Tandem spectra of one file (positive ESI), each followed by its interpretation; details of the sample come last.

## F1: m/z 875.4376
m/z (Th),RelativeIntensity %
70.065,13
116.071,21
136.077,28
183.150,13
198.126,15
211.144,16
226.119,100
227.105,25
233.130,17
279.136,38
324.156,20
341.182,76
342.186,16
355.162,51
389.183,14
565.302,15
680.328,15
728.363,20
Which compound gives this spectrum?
By mass alone: 116.071 C5H10NO2+, 70.065 C4H8N+. Eluted at 236 s.

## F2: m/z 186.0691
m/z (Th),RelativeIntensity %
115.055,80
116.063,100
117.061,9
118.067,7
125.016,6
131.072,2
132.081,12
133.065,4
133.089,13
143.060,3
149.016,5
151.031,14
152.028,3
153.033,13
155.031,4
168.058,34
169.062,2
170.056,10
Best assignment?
Best ion formula, uncertain: C9H13ClNO+. Likely class: Benzene and substituted derivatives. May be an in-source fragment. Estimated probability 0.90. Eluted at 222 s.
Peak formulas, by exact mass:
116.063: C9H8+•
125.016: C7H6Cl+ (C2H7NO lost)
132.081: C9H10N+ (H3ClO lost)
133.089: C9H11N+•
151.031: C9H8Cl+ (H2O + NH3 lost)
168.058: C9H11ClN+ (H2O lost)

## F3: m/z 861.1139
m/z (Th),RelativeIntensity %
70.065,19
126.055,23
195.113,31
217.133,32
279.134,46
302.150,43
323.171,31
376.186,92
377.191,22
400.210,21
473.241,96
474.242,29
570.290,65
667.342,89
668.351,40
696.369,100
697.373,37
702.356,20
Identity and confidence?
By mass alone: 70.065 C4H8N+. Commonly read as 70.065 (proline immonium), though other structures fit. Eluted at 266 s.

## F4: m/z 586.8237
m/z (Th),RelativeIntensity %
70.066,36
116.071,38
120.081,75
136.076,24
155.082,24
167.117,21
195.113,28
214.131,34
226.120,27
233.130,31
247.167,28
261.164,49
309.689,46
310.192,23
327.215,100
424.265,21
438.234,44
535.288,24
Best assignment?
By mass alone: 120.081 C8H10N+, 116.071 C5H10NO2+, 70.066 C4H8N+. Commonly read as 120.081 (phenylalanine immonium), 70.066 (proline immonium), though other structures fit. Eluted at 235 s.

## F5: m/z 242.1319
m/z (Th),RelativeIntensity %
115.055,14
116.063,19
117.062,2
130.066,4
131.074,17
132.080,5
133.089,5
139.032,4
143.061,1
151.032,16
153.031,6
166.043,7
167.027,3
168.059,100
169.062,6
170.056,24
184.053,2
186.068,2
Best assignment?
[M+H]+ of C13H20ClNO; best candidate, uncertain: threo-Dihydrobupropion, CC(NC(C)(C)C)C(O)c1cccc(Cl)c1. Likely class: Benzene and substituted derivatives. Estimated probability 0.61. Eluted at 217 s.
Peak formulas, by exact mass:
115.055: C9H7+ (C4H14ClNO lost)
116.063: C9H8+•
132.080: C9H10N+ (C4H11ClO lost)
139.032: C8H8Cl+ (C5H13NO lost)
168.059: C9H11ClN+ (C4H10O lost)
Chance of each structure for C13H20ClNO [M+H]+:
threo-Dihydrobupropion, CC(NC(C)(C)C)C(O)c1cccc(Cl)c1: 0.61
something else: 0.39

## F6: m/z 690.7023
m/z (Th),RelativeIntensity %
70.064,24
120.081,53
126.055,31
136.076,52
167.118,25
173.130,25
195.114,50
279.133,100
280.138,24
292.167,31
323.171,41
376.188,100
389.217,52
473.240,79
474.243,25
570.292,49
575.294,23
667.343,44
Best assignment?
By mass alone: 120.081 C8H10N+, 70.064 C4H8N+. Commonly read as 120.081 (phenylalanine immonium), 70.064 (proline immonium), though other structures fit. Eluted at 257 s.

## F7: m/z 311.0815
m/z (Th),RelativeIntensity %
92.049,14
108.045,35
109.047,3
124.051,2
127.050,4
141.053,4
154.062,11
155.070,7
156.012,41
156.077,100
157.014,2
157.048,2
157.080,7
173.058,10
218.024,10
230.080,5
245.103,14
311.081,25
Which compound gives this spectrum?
Likely Sulfadimethoxine, COc1cc(NS(=O)(=O)c2ccc(N)cc2)nc(OC)n1 (C12H14N4O4S, [M+H]+). Likely class: Benzene and substituted derivatives. Estimated probability 0.79. Eluted at 239 s.
Peak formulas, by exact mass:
92.049: C6H6N+ (*c1ccc(N)cc1)
108.045: C6H6NO+
127.050: C5H7N2O2+ (C7H8N2O2S lost)
154.062: C6H8N3O2+ (*Nc1cc(OC)nc(OC)n1)
156.012: C6H6NO2S+ (*S(=O)(=O)c1ccc(N)cc1)
156.077: C6H10N3O2+ (*Nc1cc(OC)nc(OC)n1)
218.024: C6H8N3O4S+ (*S(=O)(=O)Nc1cc(OC)nc(OC)n1)
245.103: C12H13N4O2+ (H2O2S lost)
311.081: C12H15N4O4S+ precursor
Chance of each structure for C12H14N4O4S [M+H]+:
Sulfadimethoxine, COc1cc(NS(=O)(=O)c2ccc(N)cc2)nc(OC)n1: 0.79
sulphamoprine, COc1cc(OC)nc(NS(=O)(=O)c2ccc(N)cc2)n1: 0.09
Sulfadoxine, COc1ncnc(NS(=O)(=O)c2ccc(N)cc2)c1OC: 0.05
something else: 0.07

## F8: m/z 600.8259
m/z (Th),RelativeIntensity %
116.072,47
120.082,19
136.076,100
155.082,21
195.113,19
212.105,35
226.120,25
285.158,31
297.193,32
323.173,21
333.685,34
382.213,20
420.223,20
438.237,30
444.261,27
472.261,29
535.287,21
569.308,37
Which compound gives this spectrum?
By mass alone: 120.082 C8H10N+, 116.072 C5H10NO2+. Commonly read as 120.082 (phenylalanine immonium), though other structures fit. Eluted at 225 s.

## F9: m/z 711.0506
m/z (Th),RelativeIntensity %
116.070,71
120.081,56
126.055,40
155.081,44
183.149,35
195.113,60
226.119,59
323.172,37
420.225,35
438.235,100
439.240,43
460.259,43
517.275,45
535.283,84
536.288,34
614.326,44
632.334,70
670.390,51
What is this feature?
By mass alone: 120.081 C8H10N+, 116.070 C5H10NO2+. Commonly read as 120.081 (phenylalanine immonium), though other structures fit. Eluted at 244 s.

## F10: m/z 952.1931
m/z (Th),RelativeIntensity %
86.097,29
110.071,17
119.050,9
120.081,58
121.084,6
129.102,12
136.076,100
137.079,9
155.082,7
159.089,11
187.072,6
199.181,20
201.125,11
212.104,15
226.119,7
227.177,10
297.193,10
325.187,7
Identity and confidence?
By mass alone: 120.081 C8H10N+, 110.071 C5H8N3+, 86.097 C5H12N+. Commonly read as 120.081 (phenylalanine immonium), 110.071 (histidine immonium), 86.097 (leucine or isoleucine immonium), though other structures fit. Eluted at 293 s.

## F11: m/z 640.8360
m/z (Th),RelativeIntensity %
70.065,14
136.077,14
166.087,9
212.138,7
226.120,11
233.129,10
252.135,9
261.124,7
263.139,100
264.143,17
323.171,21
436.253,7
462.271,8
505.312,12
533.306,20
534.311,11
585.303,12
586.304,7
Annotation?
By mass alone: 70.065 C4H8N+. Eluted at 242 s.

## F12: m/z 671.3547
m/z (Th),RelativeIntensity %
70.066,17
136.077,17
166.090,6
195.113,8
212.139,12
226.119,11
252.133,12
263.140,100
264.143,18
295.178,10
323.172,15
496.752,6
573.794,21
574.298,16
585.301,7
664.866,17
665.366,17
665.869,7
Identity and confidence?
By mass alone: 136.077 C8H10NO+, 70.066 C4H8N+. Commonly read as 136.077 (tyrosine immonium), 70.066 (proline immonium), though other structures fit. Eluted at 233 s.

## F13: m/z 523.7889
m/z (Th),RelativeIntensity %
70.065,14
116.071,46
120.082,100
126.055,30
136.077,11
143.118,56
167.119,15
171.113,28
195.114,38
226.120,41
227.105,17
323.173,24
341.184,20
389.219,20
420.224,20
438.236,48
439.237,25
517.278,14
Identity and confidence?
By mass alone: 167.119 C9H15N2O+, 136.077 C8H10NO+, 120.082 C8H10N+, 116.071 C5H10NO2+, 70.065 C4H8N+. Commonly read as 120.082 (phenylalanine immonium), though other structures fit. Eluted at 224 s.

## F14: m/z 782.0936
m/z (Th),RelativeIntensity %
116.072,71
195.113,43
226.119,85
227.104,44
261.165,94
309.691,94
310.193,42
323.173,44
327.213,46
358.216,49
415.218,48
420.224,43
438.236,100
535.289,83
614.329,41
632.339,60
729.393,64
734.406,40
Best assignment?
By mass alone: 116.072 C5H10NO2+. Eluted at 236 s.

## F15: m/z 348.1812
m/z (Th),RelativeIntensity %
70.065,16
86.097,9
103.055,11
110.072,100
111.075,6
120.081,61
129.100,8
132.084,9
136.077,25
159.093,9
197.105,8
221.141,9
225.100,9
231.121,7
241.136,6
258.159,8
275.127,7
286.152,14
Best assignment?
By mass alone: 136.077 C8H10NO+, 120.081 C8H10N+, 103.055 C8H7+, 86.097 C5H12N+, 70.065 C4H8N+. Commonly read as 136.077 (tyrosine immonium), 120.081 (phenylalanine immonium), 70.065 (proline immonium), though other structures fit. Eluted at 213 s.

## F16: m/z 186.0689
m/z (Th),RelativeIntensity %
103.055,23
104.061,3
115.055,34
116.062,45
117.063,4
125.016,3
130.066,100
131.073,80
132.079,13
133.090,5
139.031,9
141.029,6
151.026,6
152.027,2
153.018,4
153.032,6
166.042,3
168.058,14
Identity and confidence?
Best ion formula, uncertain: C9H13ClNO+. May be an in-source fragment. Eluted at 218 s.

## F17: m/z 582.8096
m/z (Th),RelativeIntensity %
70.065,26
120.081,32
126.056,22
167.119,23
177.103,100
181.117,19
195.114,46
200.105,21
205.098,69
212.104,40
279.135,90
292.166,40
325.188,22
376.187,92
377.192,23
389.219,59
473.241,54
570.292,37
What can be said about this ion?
By mass alone: 167.119 C9H15N2O+, 126.056 C6H8NO2+, 120.081 C8H10N+, 70.065 C4H8N+. Commonly read as 120.081 (phenylalanine immonium), 70.065 (proline immonium), though other structures fit. Eluted at 225 s.

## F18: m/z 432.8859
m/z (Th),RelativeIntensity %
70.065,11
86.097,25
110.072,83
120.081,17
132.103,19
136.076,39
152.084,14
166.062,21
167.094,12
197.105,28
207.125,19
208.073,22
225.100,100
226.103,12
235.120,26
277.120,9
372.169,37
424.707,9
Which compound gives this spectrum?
By mass alone: 120.081 C8H10N+, 86.097 C5H12N+, 70.065 C4H8N+. Commonly read as 120.081 (phenylalanine immonium), 86.097 (leucine or isoleucine immonium), though other structures fit. Eluted at 224 s.

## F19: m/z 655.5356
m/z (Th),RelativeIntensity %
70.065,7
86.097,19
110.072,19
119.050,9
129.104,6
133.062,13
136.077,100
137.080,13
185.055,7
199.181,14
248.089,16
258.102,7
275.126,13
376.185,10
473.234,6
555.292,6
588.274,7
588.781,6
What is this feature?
By mass alone: 86.097 C5H12N+, 70.065 C4H8N+. Commonly read as 86.097 (leucine or isoleucine immonium), though other structures fit. Eluted at 231 s.

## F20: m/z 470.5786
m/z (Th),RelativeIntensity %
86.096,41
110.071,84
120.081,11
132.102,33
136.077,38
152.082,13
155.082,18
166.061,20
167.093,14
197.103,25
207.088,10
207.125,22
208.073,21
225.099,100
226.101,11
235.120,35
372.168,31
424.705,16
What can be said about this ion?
By mass alone: 136.077 C8H10NO+, 120.081 C8H10N+, 86.096 C5H12N+. Commonly read as 136.077 (tyrosine immonium), 86.096 (leucine or isoleucine immonium), though other structures fit. Eluted at 238 s.

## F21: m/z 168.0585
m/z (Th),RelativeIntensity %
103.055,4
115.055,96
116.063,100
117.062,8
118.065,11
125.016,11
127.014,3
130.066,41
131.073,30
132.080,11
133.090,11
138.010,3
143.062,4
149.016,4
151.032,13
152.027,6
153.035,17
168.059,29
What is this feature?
Ion formula C9H11ClN+; adduct and structure open. May be an in-source fragment. Eluted at 218 s.

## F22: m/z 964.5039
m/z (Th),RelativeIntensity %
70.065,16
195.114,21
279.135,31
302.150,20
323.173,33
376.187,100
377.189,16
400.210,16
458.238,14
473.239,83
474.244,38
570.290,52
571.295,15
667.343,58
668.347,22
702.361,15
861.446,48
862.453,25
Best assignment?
By mass alone: 70.065 C4H8N+. Commonly read as 70.065 (proline immonium), though other structures fit. Eluted at 256 s.

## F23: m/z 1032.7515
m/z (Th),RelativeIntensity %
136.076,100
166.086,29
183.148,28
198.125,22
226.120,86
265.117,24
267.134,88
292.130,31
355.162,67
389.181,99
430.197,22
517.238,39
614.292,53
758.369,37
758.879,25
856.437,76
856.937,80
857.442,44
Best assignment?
No annotation. Eluted at 243 s.

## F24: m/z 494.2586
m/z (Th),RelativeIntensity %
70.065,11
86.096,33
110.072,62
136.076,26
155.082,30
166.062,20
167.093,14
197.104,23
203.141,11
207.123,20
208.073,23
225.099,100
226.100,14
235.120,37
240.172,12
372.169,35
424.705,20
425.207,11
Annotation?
By mass alone: 86.096 C5H12N+, 70.065 C4H8N+. Commonly read as 86.096 (leucine or isoleucine immonium), though other structures fit. Eluted at 235 s.

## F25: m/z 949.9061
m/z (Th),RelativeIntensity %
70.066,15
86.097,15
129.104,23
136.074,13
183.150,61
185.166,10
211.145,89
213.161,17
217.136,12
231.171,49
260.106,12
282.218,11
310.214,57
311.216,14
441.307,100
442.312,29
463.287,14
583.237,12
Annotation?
By mass alone: 86.097 C5H12N+, 70.066 C4H8N+. Commonly read as 70.066 (proline immonium), though other structures fit. Eluted at 252 s.

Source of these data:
Source: Homo sapiens
Acquired on: maXis
Study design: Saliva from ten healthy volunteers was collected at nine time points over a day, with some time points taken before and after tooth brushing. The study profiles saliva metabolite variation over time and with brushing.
Sample: method: Vials; material: saliva; extract: methanol; time: time point 5
Study: SEED - Saliva Metabolomics
Tags: SEED, Saliva
